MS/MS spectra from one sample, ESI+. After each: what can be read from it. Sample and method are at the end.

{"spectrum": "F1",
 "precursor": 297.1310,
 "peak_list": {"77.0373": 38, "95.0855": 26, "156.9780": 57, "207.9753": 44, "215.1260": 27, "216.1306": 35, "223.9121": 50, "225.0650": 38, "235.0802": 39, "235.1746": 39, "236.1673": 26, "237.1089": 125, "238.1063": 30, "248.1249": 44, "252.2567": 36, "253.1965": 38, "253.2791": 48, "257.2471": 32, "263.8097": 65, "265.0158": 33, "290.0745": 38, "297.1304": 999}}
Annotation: Tentative composition C13H22NaO6+. A better scan would help confirm this. Eluted at 4.3 min.

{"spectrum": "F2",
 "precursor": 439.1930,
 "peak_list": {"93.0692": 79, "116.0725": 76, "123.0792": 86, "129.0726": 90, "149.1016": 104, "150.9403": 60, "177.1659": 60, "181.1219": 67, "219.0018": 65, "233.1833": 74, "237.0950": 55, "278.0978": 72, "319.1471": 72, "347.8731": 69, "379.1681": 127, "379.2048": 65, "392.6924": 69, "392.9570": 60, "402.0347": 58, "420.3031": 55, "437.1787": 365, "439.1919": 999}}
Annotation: Tentative composition C20H32NaO9+. A better scan would help confirm this. Eluted at 4.3 min.

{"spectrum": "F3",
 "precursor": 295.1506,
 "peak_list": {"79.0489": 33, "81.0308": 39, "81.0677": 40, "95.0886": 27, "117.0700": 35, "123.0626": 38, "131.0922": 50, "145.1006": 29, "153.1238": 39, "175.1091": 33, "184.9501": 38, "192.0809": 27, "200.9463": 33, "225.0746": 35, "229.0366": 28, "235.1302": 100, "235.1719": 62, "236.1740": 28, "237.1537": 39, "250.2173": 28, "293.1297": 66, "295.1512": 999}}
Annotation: Tentative composition C14H24NaO5+. A better scan would help confirm this. Eluted at 4.3 min.

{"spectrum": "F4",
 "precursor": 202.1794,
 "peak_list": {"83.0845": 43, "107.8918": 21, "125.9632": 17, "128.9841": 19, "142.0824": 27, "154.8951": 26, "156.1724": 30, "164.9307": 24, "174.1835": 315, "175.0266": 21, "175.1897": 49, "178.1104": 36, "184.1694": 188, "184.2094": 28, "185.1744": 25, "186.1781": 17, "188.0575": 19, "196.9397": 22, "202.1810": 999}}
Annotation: The ion is C11H24NO2+. A better scan would help confirm this. Eluted at 4.4 min.

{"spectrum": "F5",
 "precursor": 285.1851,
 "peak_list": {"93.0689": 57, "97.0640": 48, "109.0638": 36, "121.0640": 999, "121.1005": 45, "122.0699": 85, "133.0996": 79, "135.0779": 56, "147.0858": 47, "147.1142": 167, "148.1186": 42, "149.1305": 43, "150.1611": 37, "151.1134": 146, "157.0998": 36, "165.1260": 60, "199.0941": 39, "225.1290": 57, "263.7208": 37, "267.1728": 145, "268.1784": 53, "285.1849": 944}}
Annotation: [M+H]+ of C19H24O2; a weak lead is Androsta-1,4-Dien-3,17-Dione, CC12C=CC(=O)C=C1CCC1C2CCC2(C)C(=O)CCC12 or something close to it. A better scan would help confirm this. (p = 0.65). Eluted at 4.4 min.
Peak formulas, by exact mass: 93.0689 C7H9+ (C12H16O2 lost) | 97.0640 C6H9O+ (C13H16O lost) | 121.0640 C8H9O+ (C11H16O lost) | 121.1005 C9H13+ (C10H12O2 lost) | 165.1260 C11H17O+ (C8H8O lost) | 267.1728 C19H23O+ (H2O lost) | 285.1849 C19H25O2+ precursor
Ranked candidates for C19H24O2 [M+H]+: 0.32 Androsta-1,4-Dien-3,17-Dione, CC12C=CC(=O)C=C1CCC1C2CCC2(C)C(=O)CCC12 | 0.13 CC12C=CC(=O)C=C1CCC1C2CCC2(C)C(O)=CCC12 | 0.08 CC12CCC3C(CCC4=CC(=O)C=CC43C)C1CC(=O)C2 | 0.08 CC12C=CC(=O)C=C1CCC1C3CC=CC3(CO)CCC12 | 0.39 not listed

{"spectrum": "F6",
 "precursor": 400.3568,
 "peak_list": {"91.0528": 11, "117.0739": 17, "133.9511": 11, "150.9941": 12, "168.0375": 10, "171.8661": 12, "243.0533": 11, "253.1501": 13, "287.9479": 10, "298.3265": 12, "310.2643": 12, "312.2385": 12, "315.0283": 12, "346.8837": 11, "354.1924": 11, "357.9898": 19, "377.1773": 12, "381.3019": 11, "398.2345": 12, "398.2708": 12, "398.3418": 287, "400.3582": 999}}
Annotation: The ion is C27H46NO+. A better scan would help confirm this. Eluted at 4.5 min.

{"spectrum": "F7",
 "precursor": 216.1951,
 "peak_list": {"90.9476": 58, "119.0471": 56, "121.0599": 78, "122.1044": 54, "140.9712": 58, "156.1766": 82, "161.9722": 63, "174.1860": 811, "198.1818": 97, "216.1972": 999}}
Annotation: By mass alone: 174.1860 C10H24NO+. Formula candidates: C12H26NO2+ (score 0.62, explains 30%). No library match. Eluted at 4.5 min.

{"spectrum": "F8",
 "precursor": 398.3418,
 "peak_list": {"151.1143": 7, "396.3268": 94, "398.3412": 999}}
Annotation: The ion is C27H44NO+. A better scan would help confirm this. Eluted at 4.5 min.

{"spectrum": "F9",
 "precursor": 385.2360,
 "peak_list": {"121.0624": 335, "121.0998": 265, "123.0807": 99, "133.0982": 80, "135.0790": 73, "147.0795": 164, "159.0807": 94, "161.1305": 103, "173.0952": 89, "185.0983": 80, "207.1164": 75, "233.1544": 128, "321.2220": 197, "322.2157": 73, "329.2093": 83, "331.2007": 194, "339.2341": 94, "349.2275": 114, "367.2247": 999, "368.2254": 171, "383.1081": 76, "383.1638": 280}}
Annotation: Tentative composition C24H33O4+. Class: Steroids and steroid derivatives. (p = 0.84). Eluted at 4.6 min.
Peak formulas, by exact mass: 123.0807 C8H11O+ | 147.0795 C10H11O+ | 159.0807 C11H11O+ | 173.0952 C12H13O+ | 207.1164 C16H15+ (C8H18O4 lost) | 233.1544 C15H21O2+ (C9H12O2 lost) | 321.2220 C23H29O+ (CH2O2 + H2O lost) | 329.2093 C21H29O3+ (C3H4O lost) | 367.2247 C24H31O3+ (H2O lost)
Ranked candidates for C24H32O4 [M+H]+: 0.14 CC(CCC(=O)O)C1CCC2C3C=CC4=CC(=O)CCC4(C)C3CC(=O)C12C | 0.06 CC(C=CC(=O)O)C1CCC2C3CCC4=CC(=O)C=CC4(C)C3CC(O)C12C | 0.04 CC(C(=O)O)C1CCC2C3C(=O)C=C4C(C)(C)C(=O)C=CC4(C)C3CCC12C | 0.76 not listed

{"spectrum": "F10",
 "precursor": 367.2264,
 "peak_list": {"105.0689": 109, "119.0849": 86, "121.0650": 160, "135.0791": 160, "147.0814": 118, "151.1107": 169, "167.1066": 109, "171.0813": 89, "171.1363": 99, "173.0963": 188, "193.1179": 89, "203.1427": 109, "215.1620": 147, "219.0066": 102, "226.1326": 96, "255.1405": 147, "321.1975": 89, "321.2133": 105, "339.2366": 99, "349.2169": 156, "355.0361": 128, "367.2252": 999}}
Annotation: The ion is C24H31O3+. Eluted at 4.6 min.

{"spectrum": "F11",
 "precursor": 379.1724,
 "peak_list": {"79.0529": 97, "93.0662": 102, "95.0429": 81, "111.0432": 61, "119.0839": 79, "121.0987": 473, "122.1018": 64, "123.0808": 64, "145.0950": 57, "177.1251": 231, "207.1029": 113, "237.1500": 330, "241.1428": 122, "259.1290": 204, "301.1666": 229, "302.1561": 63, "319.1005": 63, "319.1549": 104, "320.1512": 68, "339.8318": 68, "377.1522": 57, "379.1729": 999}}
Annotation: Likely formula C18H28O7 ([M+Na]+, ion C18H28NaO7+). A better scan would help confirm this. (p = 0.92). Eluted at 4.6 min.
Peak formulas, by exact mass: 111.0432 C6H7O2+ | 123.0808 C8H11O+ | 177.1251 C10H18NaO+ | 241.1428 C13H21O4+ (C5H7NaO3 lost) | 259.1290 C14H20NaO3+ (C4H8O4 lost) | 319.1549 C18H23O5+ (H5NaO2 lost) | 379.1729 C18H28NaO7+ precursor

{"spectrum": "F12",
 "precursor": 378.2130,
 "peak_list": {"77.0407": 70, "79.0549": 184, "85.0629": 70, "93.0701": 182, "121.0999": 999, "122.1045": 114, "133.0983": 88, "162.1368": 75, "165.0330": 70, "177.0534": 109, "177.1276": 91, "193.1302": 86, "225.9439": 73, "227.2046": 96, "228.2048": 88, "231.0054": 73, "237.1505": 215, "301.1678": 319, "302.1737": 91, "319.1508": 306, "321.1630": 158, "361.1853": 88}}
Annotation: Likely formula C17H28O8 ([M+NH4]+, ion C17H32NO8+). Class: Carboxylic acids and derivatives. A better scan would help confirm this. (p = 0.90). Eluted at 4.6 min.
Peak formulas, by exact mass: 79.0549 C6H7+ | 93.0701 C7H9+ | 121.0999 C9H13+ | 177.0534 C10H9O3+ | 177.1276 C12H17O+ | 361.1853 C17H29O8+ (NH3 lost)
Ranked candidates for C17H28O8 [M+NH4]+: 0.13 [5-acetyloxy-3,3-bis(2-acetyloxyethyl)pentyl] acetate, CC(=O)OCCC(CCOC(C)=O)(CCOC(C)=O)CCOC(C)=O | 0.10 4,6,8-triacetyloxynonan-2-yl acetate, CC(=O)OC(C)CC(CC(CC(C)OC(C)=O)OC(C)=O)OC(C)=O | 0.05 [(2R,3R,4R,5S)-3,4,5-triacetyloxynonan-2-yl] acetate, CCCCC(OC(C)=O)C(OC(C)=O)C(OC(C)=O)C(C)OC(C)=O | 0.72 not listed

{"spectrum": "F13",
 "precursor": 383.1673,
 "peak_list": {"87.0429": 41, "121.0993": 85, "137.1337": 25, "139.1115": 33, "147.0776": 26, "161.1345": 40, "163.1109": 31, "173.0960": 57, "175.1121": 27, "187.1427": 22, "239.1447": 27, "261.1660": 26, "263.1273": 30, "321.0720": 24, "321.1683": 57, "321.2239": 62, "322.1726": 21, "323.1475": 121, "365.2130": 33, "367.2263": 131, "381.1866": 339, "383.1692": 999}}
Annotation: Tentative composition C17H28NaO8+. Eluted at 4.6 min.

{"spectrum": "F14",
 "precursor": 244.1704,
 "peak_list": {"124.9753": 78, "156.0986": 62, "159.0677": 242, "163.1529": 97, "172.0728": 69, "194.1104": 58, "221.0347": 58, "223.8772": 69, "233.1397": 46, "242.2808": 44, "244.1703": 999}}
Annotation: [M+H]+ of C16H21NO; a weak lead is HHQ, CCCCCCCc1cc(=O)c2ccccc2[nH]1 or something close to it. Eluted at 4.6 min.

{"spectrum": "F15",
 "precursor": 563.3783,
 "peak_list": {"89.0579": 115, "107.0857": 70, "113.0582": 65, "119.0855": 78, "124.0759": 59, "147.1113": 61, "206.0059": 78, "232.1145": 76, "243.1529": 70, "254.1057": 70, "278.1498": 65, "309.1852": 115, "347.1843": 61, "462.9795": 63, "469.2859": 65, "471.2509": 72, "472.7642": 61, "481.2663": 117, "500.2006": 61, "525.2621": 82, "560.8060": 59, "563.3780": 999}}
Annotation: Tentative composition C27H56NaO10+. Another ion of the same compound would help confirm this. Eluted at 4.7 min.

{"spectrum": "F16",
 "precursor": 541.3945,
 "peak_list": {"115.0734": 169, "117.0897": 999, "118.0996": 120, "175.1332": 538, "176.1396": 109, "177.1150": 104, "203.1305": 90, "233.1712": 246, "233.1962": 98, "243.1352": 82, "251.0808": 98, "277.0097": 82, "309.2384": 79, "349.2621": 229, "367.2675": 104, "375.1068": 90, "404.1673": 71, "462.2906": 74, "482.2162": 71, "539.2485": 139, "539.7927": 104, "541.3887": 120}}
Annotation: The ion is C27H57O10+. A better scan would help confirm this. Eluted at 4.7 min.

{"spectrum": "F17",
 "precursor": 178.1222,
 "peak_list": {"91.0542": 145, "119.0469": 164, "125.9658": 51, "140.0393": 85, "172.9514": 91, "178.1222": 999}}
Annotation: The ion is C11H16NO+. Eluted at 4.7 min.

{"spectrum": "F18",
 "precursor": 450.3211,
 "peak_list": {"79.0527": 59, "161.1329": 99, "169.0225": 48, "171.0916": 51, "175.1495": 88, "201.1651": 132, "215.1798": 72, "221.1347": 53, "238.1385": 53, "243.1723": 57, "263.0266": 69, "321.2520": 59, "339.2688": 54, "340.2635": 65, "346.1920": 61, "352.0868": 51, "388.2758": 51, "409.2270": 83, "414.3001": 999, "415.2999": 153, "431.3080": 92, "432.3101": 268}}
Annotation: Likely formula C26H43NO5 ([M+H]+, ion C26H44NO5+). (p = 0.90). Eluted at 4.7 min.
Peak formulas, by exact mass: 161.1329 C12H17+ | 215.1798 C16H23+ | 243.1723 C17H23O+ | 339.2688 C24H35O+ (C2H9NO4 lost) | 340.2635 C23H34NO+ (C3H10O4 lost) | 414.3001 C26H40NO3+ (2 H2O lost) | 432.3101 C26H42NO4+ (H2O lost)
Ranked candidates for C26H43NO5 [M+H]+: 0.30 glycodeoxycholic acid, CC(CCC(=O)NCC(=O)O)C1CCC2C3CCC4CC(O)CCC4(C)C3CC(O)C12C | 0.05 Glycohyodeoxycholic acid, CC(CCC(=O)NCC(=O)O)C1CCC2C3CC(O)C4CC(O)CCC4(C)C3CCC12C | 0.65 not listed

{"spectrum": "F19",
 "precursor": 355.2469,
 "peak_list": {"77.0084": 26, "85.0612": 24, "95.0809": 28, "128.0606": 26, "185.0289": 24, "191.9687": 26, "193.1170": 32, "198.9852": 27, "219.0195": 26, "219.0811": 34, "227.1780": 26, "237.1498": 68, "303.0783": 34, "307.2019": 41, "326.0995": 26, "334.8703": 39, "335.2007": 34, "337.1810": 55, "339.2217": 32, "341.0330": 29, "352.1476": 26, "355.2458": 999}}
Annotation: Tentative composition C18H36NaO5+. Another ion of the same compound would help confirm this. Eluted at 4.8 min.

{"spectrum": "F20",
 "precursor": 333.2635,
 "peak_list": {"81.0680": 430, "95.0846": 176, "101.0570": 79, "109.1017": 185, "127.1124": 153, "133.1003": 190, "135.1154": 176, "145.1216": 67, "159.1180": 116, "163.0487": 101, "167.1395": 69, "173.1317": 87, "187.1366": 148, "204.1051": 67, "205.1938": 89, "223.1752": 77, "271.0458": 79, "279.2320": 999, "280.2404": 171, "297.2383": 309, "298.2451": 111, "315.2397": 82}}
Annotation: Likely formula C18H36O5 ([M+H]+, ion C18H37O5+). Class: Fatty Acyls. (p = 0.83). Eluted at 4.8 min.
Peak formulas, by exact mass: 95.0846 C7H11+ | 109.1017 C8H13+ | 127.1124 C8H15O+ | 133.1003 C10H13+ | 145.1216 C8H17O2+ (C10H20O3 lost) | 173.1317 C13H17+ (C5H20O5 lost) | 205.1938 C15H25+ (C3H12O5 lost) | 279.2320 C18H31O2+ (3 H2O lost)

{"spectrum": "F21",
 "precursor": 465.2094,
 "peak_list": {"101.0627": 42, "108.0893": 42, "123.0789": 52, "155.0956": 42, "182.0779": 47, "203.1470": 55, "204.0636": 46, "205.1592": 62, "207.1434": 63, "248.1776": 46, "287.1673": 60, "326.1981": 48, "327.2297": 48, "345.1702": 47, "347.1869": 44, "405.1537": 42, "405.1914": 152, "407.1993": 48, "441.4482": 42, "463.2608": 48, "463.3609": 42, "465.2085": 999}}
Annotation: Tentative composition C22H34NaO9+. Eluted at 4.8 min.

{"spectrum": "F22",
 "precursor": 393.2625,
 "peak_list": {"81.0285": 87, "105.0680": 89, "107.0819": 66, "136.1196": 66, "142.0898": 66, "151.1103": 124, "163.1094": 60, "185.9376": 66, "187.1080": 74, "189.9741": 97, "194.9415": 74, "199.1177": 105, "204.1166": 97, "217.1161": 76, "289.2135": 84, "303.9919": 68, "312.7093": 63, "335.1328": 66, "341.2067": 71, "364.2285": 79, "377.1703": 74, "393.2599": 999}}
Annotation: Tentative composition C23H37O5+. A better scan would help confirm this. Eluted at 4.8 min.

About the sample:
Sample origin: Homo sapiens
MS platform: maXis
Study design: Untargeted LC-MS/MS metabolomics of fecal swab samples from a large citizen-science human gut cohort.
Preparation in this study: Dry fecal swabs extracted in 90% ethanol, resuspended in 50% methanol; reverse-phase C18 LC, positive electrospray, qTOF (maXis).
Clinical group: unhealthy (not otherwise specified)
Material: feces
Extract: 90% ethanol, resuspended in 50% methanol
Project: AmericanGut3K dataset
Tags: Fecal
